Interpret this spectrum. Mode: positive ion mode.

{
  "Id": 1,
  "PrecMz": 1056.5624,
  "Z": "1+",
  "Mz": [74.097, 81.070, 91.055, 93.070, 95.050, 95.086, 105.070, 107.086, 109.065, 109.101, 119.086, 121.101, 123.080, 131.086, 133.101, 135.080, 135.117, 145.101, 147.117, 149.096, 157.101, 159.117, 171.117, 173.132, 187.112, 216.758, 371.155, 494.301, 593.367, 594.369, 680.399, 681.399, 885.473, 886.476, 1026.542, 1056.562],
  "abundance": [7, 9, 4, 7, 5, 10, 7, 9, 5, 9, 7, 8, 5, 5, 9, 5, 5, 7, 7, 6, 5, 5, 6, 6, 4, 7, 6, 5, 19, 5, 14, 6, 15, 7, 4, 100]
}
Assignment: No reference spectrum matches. Formula: undetermined. Small ions: 135.080 C9H11O+, 123.080 C8H11O+, 119.086 C9H11+, 109.101 C8H13+, 109.065 C7H9O+, 107.086 C8H11+, 105.070 C8H9+, 95.086 C7H11+, 95.050 C6H7O+, 93.070 C7H9+, 91.055 C7H7+, 81.070 C6H9+. Often a marker: 91.055 (benzyl or tropylium); isomers are possible. Eluted at 570 s.

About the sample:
Source given for the study: environmental samples
Acquired on: Q Exactive HF
Preparation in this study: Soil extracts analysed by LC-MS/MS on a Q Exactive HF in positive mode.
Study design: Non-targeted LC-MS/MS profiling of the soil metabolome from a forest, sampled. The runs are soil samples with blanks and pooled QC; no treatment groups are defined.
Material: forest soil
Setting: forest
Method: positive mode LC-MS/MS, Q Exactive HF
Dataset: Tuebingen Forest Soil Meta-Metabolome
